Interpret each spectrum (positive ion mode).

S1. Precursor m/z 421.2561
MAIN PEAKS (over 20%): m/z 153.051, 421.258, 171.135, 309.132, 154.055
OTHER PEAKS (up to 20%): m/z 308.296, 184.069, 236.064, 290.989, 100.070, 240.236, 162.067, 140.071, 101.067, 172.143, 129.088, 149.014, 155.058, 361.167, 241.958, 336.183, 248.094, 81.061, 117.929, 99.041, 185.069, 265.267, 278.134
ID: Small ions: 172.143 C8H18N3O+, 140.071 C7H10NO2+. No confident formula. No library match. RT = 8.6 min

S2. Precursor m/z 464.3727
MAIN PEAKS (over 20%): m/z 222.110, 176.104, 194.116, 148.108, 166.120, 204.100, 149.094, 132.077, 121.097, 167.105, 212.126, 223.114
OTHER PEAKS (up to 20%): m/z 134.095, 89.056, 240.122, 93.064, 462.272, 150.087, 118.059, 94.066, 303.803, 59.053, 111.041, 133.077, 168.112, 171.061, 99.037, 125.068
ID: The ion is C28H50NO4+. Likely class: Fatty Acyls. This scan alone may not settle the call. Estimated probability 0.91. RT = 9.9 min.
Peaks:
- m/z 240.122 C12H18NO4+
- m/z 222.110 C12H16NO3+
- m/z 212.126 C11H18NO3+
- m/z 204.100 C12H14NO2+
- m/z 194.116 C11H16NO2+
- m/z 167.105 C10H15O2+
- m/z 134.095 C9H12N+
- m/z 94.066 C6H8N+

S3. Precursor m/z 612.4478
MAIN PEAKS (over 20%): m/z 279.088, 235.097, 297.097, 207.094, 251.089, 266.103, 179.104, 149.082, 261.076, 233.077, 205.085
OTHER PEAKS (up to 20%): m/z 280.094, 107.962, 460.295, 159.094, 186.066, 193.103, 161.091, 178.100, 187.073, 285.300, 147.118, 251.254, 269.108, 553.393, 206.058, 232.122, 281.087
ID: No confident formula. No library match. RT = 10.0 min

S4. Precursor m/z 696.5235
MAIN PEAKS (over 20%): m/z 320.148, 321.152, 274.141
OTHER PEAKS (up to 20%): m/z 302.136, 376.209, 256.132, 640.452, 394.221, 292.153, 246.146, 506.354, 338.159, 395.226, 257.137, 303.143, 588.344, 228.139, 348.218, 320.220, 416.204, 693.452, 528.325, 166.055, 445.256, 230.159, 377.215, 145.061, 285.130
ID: Ranked ion formulas (unconfirmed): C43H70NO6+, score 0.09. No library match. RT = 10.4 min

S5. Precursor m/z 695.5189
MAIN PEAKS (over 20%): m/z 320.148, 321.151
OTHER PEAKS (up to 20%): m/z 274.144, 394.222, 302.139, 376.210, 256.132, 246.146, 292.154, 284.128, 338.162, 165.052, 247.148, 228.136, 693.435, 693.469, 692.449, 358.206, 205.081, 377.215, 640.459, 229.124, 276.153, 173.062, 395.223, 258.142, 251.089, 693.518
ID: Ranked ion formulas (unconfirmed): C39H71N2O8+, score 0.10. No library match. RT = 10.4 min

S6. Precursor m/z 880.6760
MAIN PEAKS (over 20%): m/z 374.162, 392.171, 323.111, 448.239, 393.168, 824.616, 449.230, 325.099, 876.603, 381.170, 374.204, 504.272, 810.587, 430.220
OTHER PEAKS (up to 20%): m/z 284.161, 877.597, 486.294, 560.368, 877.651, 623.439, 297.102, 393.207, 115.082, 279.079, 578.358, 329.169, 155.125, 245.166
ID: Neutral losses: C4H8 to 824.616. No confident formula. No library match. RT = 12.4 min

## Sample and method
Species named by the depositors: Homo sapiens
MS platform: maXis
Preparation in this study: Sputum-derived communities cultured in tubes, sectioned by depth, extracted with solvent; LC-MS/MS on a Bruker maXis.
Material: sputum culture section
Data set: 3D WinCF Tubes
Keywords: cystic fibrosis
